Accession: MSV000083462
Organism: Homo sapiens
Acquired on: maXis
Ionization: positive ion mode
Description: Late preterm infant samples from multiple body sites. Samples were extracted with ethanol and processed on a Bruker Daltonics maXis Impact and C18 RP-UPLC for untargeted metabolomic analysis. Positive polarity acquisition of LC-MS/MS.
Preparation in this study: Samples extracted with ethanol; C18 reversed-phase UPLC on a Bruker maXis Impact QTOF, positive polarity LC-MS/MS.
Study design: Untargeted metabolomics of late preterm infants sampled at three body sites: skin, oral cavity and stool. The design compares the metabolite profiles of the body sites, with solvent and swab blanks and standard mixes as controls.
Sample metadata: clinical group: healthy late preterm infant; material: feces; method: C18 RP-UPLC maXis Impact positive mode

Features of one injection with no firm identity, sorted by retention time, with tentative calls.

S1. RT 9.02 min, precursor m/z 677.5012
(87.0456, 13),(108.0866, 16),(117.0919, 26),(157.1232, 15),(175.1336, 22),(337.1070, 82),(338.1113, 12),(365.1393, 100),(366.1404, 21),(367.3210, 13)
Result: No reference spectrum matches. No confident formula.

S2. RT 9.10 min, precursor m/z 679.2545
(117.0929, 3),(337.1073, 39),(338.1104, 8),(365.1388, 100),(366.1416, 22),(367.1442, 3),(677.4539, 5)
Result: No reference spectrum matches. Ranked ion formulas (unconfirmed): C28H43N2O17+ (score 0.14, explains 80%).

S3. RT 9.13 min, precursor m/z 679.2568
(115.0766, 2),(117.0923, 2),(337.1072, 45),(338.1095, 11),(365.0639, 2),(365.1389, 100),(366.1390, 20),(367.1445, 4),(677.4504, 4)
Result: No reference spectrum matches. Ranked ion formulas (unconfirmed): C31H44NaO15+ (score 0.12, explains 77%).

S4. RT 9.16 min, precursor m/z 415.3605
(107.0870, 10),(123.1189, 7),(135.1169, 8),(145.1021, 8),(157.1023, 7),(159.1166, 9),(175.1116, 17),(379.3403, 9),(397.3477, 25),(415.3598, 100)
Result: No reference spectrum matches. No confident formula. Precursor loses 2 H2O to 379.3403. Fragments with one fitting formula: 159.1166 C12H15+, 135.1169 C10H15+.

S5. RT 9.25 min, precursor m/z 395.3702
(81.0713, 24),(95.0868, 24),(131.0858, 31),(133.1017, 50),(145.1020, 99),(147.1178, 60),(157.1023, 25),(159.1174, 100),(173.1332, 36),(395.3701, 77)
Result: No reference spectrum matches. No confident formula. Fragments with one fitting formula: 131.0858 C10H11+.

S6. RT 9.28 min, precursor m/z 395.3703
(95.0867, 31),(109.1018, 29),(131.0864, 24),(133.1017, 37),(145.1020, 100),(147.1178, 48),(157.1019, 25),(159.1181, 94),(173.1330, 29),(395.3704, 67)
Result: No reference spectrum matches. No confident formula. Fragments with one fitting formula: 173.1330 C13H17+.

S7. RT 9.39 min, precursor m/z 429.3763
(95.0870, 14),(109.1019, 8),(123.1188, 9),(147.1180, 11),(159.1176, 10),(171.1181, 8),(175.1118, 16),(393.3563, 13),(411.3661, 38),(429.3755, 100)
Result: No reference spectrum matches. No confident formula. Precursor loses H2O to 411.3661, 2 H2O to 393.3563.

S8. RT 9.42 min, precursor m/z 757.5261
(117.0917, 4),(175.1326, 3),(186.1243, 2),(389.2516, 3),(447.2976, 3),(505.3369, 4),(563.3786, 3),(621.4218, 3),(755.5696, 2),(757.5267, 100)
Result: Ion formula probably C42H75N2NaO6P+. Another ion of the same compound would help confirm this.
Peaks: m/z 117.0917 C6H13O2+; m/z 175.1326 C9H19O3+; m/z 186.1243 C11H17NNa+; m/z 389.2516 C17H39N2NaO4P+; m/z 757.5267 precursor

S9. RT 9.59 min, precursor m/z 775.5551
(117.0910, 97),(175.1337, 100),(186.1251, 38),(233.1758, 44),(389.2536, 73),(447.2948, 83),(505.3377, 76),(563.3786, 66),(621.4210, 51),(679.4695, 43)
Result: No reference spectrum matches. No confident formula. Fragments with one fitting formula: 117.0910 C6H13O2+.

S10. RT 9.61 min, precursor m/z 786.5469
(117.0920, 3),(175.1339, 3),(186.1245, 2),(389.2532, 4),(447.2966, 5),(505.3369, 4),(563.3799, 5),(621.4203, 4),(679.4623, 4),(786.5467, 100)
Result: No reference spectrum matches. No confident formula.

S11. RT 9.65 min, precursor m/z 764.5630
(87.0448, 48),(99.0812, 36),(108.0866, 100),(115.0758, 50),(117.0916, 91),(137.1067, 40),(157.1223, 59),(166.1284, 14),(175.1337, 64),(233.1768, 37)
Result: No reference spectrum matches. No confident formula. Fragments with one fitting formula: 157.1223 C9H17O2+, 137.1067 C8H13N2+, 115.0758 C6H11O2+.

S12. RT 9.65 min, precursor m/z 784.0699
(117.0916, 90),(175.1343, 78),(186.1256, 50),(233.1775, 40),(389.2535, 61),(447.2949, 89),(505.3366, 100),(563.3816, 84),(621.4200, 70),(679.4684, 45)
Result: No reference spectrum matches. No confident formula.

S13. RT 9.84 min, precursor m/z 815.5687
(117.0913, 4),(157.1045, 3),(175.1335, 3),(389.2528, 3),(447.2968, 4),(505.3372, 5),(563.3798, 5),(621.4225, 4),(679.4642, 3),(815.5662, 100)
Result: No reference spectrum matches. No confident formula. Fragments with one fitting formula: 117.0913 C6H13O2+.

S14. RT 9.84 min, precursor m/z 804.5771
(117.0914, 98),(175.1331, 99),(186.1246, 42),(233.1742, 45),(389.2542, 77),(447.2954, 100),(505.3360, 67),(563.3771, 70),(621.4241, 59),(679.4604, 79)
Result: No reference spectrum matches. No confident formula. Fragments with one fitting formula: 117.0914 C6H13O2+.

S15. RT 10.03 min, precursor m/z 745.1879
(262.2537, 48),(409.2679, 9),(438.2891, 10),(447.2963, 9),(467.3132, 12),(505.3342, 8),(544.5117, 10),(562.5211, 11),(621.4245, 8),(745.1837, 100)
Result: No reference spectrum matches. No confident formula.

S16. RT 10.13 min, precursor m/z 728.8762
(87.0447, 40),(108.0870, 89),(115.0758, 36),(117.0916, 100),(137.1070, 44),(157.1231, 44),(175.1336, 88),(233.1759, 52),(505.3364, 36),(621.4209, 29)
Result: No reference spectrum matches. No confident formula. Fragments with one fitting formula: 137.1070 C8H13N2+, 115.0758 C6H11O2+.

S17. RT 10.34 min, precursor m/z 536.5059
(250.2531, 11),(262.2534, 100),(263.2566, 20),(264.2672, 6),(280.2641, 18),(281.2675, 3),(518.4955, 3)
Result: Tentatively the lipid Cer 34:2;O2 (C34H65NO3, [M+H]+).
Peaks: m/z 250.2531 C17H32N+; m/z 262.2534 C18H32N+; m/z 264.2672 C18H34N+; m/z 280.2641 C18H34NO+

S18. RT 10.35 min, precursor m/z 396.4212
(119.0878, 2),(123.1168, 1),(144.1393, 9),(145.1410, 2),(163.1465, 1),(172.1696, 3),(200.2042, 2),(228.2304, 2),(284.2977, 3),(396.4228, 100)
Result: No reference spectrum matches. No confident formula. Fragments with one fitting formula: 172.1696 C10H22NO+, 123.1168 C9H15+.

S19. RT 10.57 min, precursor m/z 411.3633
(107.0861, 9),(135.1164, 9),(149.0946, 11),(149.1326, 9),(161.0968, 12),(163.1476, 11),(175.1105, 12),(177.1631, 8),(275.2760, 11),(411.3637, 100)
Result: Ion formula probably C29H47O+. A better scan would help confirm this.

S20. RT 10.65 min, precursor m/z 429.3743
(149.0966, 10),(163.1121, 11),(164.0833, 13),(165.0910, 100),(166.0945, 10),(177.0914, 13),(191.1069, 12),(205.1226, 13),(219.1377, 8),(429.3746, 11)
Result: Ion C29H49O2+, likely [M+H]+ of C29H48O2; structure open. Class: Prenol lipids.
Peaks: m/z 149.0966 C10H13O+; m/z 163.1121 C11H15O+; m/z 164.0833 C10H12O2+•; m/z 165.0910 C10H13O2+; m/z 177.0914 C11H13O2+; m/z 191.1069 C12H15O2+; m/z 205.1226 C13H17O2+; m/z 219.1377 C14H19O2+; m/z 429.3746 precursor
Candidates for C29H48O2 [M+H]+, with the chance of each: C=C(C)CCCC(C)CCCC(C)CCCC1(C)CCc2c(C)c(O)c(C)c(C)c2O1: 0.30; C=C(C)C(CCC(C)CCCC(C)C)CCC1(C)CCc2c(C)c(O)c(C)c(C)c2O1: 0.03; not listed: 0.67

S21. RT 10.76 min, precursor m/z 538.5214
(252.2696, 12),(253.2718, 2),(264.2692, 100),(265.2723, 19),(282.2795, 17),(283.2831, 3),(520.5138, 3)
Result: Probably Cer 34:1;O2, C34H67NO3, as [M+H]+.
Peaks: m/z 264.2692 C18H34N+; m/z 282.2795 C18H36NO+

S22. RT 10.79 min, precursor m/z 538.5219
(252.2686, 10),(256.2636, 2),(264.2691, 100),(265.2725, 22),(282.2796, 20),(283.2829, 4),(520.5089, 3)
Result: Reads as inorganic or metal-containing ion. A better scan would help confirm this.

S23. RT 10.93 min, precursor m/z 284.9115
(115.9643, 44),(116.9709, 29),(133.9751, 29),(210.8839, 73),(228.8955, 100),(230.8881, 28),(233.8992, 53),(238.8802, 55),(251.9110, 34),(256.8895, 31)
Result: Reads as inorganic or metal-containing ion.

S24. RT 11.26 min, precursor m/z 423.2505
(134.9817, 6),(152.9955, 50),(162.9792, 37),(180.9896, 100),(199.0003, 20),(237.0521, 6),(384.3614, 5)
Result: [M+H]+ of C20H39O7P; best candidate, uncertain: dibutyl 2-dibutoxyphosphorylbutanedioate, CCCCOC(=O)CC(C(=O)OCCCC)P(=O)(OCCCC)OCCCC. Class: Organic phosphonic acids and derivatives.
Peaks: m/z 162.9792 C4H4O5P+; m/z 180.9896 C4H6O6P+; m/z 199.0003 C4H8O7P+; m/z 237.0521 C8H14O6P+
Candidates for C20H39O7P [M+H]+, with the chance of each: dibutyl 2-dibutoxyphosphorylbutanedioate, CCCCOC(=O)CC(C(=O)OCCCC)P(=O)(OCCCC)OCCCC: 0.63; not listed: 0.37

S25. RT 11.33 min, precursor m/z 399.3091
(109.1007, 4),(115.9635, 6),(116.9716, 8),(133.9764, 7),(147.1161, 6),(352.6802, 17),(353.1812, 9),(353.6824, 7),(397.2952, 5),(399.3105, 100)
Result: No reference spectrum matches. No confident formula. Fragments with one fitting formula: 147.1161 C11H15+, 109.1007 C8H13+.

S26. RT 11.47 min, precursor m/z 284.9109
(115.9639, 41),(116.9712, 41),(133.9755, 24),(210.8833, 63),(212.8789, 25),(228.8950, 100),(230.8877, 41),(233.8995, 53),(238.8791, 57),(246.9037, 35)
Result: Reads as inorganic or metal-containing ion.

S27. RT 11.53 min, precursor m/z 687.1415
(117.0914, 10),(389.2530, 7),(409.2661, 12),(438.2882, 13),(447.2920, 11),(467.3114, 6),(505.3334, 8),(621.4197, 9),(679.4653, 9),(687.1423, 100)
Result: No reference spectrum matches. No confident formula. Fragments with one fitting formula: 117.0914 C6H13O2+.

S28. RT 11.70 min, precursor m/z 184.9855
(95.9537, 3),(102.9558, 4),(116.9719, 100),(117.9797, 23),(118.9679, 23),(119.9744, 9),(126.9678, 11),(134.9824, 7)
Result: Reads as inorganic or metal-containing ion.

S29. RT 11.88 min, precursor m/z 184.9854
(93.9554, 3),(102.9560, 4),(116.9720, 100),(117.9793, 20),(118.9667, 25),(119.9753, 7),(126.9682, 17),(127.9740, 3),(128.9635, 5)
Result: Reads as inorganic or metal-containing ion.

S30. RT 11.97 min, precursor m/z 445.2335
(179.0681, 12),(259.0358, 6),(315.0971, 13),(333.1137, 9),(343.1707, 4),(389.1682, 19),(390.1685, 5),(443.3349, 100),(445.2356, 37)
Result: Ion formula probably C20H39NaO7P+.
